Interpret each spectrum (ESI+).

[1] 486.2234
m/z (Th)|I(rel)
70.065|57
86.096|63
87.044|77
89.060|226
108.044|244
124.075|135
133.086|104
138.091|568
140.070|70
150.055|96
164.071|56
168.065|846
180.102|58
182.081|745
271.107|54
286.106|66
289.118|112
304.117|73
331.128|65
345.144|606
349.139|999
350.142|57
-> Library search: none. Ranked ion formulas (unconfirmed): C23H37NO8P+ 0.46. Small ions: 89.060 C4H9O2+, 87.044 C4H7O2+, 86.096 C5H12N+, 70.065 C4H8N+. Elutes at 3.6 min.

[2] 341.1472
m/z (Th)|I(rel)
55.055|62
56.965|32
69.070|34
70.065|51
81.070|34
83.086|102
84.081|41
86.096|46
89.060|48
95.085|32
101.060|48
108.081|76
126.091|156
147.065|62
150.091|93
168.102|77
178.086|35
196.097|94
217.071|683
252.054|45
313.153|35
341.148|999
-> Best ion formula, uncertain: C17H22N2NaO4+. A better scan would help confirm this. (p = 0.80). Elutes at 3.6 min.

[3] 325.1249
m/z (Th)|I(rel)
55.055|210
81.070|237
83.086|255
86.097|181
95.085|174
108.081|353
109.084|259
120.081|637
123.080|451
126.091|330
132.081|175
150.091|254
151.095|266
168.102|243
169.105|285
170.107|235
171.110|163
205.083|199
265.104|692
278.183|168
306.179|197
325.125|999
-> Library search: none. Formula: undetermined. Precursor loses C2H4O2 to 265.104. Small ions: 120.081 C8H10N+, 108.081 C7H10N+, 95.085 C7H11+, 86.097 C5H12N+, 83.086 C6H11+, 81.070 C6H9+, 55.055 C4H7+. Elutes at 3.6 min.

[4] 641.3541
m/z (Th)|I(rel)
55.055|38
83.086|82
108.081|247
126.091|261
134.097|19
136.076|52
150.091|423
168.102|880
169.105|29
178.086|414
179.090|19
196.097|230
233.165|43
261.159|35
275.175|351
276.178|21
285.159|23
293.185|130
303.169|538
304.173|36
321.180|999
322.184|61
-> Best ion formula, uncertain: C34H49N4O8+. Another ion of the same compound would help confirm this. (p = 0.87). Elutes at 3.7 min.

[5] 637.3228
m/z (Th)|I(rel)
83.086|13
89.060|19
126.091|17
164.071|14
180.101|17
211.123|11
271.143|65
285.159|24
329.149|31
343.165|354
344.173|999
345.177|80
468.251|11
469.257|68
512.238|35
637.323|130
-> Likely formula C17H22N2O4 ([2M+H]+, ion C34H45N4O8+). Another ion of the same compound would help confirm this. (p = 0.82). Elutes at 3.7 min.

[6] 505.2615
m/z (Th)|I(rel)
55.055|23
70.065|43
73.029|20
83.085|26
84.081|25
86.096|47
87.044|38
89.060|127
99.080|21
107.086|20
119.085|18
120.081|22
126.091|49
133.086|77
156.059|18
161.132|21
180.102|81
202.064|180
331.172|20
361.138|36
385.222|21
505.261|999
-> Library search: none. Formula: undetermined. Small ions: 126.091 C7H12NO+, 89.060 C4H9O2+, 87.044 C4H7O2+, 86.096 C5H12N+, 84.081 C5H10N+, 83.085 C6H11+, 70.065 C4H8N+, 55.055 C4H7+. Elutes at 3.7 min.

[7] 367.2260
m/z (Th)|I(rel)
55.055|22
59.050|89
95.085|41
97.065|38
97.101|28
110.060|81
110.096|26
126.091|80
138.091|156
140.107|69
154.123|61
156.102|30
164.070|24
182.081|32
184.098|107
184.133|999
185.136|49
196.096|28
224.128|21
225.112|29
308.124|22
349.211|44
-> Best ion formula, uncertain: C24H31O3+. A better scan would help confirm this. Much of the strong signal is not assigned to this ion. Elutes at 3.7 min.

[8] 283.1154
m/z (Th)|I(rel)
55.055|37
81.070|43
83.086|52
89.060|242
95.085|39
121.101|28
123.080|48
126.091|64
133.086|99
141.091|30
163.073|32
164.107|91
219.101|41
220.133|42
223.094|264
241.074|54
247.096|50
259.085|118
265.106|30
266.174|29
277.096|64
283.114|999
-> Likely formula C12H20O6 ([M+Na]+, ion C12H20NaO6+). (p = 0.83). Elutes at 3.7 min.

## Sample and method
Source: Homo sapiens
Mass spectrometer: Q Exactive
Study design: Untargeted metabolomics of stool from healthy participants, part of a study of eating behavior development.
Sample metadata: method: C18 RP-UHPLC, Q Exactive, positive mode; material: stool; extract: ethanol-water (9:1); clinical group: healthy
Title: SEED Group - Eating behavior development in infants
